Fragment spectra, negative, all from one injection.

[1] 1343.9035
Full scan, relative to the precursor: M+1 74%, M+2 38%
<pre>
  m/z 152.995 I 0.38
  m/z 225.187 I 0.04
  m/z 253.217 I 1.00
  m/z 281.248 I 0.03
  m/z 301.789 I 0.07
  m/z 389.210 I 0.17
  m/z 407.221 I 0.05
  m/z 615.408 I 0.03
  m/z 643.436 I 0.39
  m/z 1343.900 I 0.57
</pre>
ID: Fragments: 389.210 C19H34O6P-, 253.217 C16H29O2-, 152.995 C3H6O5P-. Ion C73H133O17P2-, likely [M-H]- of C73H134O17P2; structure open. Class: Glycerophospholipids. tR 496 s. Energy setting: 40.

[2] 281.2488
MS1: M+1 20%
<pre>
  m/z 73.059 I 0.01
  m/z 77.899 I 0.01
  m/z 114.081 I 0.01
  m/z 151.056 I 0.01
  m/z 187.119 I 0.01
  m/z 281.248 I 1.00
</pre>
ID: Ion formula probably C18H33O2-. May be an in-source fragment. tR 497 s. Energy setting: 40.

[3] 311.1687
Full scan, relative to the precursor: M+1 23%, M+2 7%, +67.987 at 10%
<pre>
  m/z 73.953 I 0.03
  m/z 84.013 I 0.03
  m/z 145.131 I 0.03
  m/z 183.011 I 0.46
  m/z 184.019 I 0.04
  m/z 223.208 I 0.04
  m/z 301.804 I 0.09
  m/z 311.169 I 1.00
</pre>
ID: Ion C17H27O3S-, likely [M-H]- of C17H28O3S; structure open. Class: Benzene and substituted derivatives. A better scan would help confirm this. tR 497 s. Energy setting: 40.
Ranked candidates for C17H28O3S [M-H]-: 4-undecan-3-ylbenzenesulfonic acid, CCCCCCCCC(CC)c1ccc(S(=O)(=O)O)cc1, p=0.12 | 4-undecan-6-ylbenzenesulfonic acid, CCCCCC(CCCCC)c1ccc(S(=O)(=O)O)cc1, p=0.10 | C11-LAS, CCCCCCC(CCCC)c1ccc(S(=O)(=O)O)cc1, p=0.06 | 4-undecan-2-ylbenzenesulfonic acid, CCCCCCCCCC(C)c1ccc(S(=O)(=O)O)cc1, p=0.06 | none of these, p=0.66

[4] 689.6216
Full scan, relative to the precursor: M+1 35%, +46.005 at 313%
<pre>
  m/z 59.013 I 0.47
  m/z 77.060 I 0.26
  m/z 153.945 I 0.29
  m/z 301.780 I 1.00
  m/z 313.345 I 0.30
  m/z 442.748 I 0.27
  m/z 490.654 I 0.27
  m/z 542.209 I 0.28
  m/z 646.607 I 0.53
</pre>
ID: Reads as inorganic or metal-containing ion. A better scan would help confirm this. tR 497 s. Energy setting: 40.

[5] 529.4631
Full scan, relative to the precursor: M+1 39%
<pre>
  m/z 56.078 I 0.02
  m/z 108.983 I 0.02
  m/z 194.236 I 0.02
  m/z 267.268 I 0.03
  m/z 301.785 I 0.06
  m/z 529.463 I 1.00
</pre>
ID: Ion formula probably C35H61O3-. A better scan would help confirm this. tR 498 s. Energy setting: 40.

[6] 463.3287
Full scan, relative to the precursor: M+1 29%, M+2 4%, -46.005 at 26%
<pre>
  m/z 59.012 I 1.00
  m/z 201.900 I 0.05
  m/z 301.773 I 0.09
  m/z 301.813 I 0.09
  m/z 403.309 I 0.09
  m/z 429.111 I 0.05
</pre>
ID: Ion formula probably C24H47O8-. A better scan would help confirm this. tR 499 s. Energy setting: 40.

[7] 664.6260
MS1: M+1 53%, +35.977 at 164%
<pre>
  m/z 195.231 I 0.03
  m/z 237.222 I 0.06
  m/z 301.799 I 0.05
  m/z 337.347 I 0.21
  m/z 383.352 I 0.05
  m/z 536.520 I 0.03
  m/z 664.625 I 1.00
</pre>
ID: Assigned ions: 383.352 C24H47O3-, 337.347 C23H45O-, 237.222 C16H29O-. Ion C42H82NO4-, likely [M-H]- of C42H83NO4; structure open. tR 499 s. Energy setting: 40.

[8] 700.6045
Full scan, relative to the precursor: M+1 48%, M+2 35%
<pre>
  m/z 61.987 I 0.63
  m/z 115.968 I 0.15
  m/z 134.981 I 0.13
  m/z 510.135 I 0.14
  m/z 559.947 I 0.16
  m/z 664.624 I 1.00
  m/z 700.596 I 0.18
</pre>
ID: Ion formula probably C42H83ClNO4-. Another ion of the same compound would help confirm this. tR 500 s. Energy setting: 40.

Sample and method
Organism or sample type: Homo sapiens
Mass spectrometer: Thermo Q Exactive HF hybrid Orbitrap
Time: 4 days
Material: A549 cells
Strain: A549
Treatment: mock infection (DMEM only)
Dataset: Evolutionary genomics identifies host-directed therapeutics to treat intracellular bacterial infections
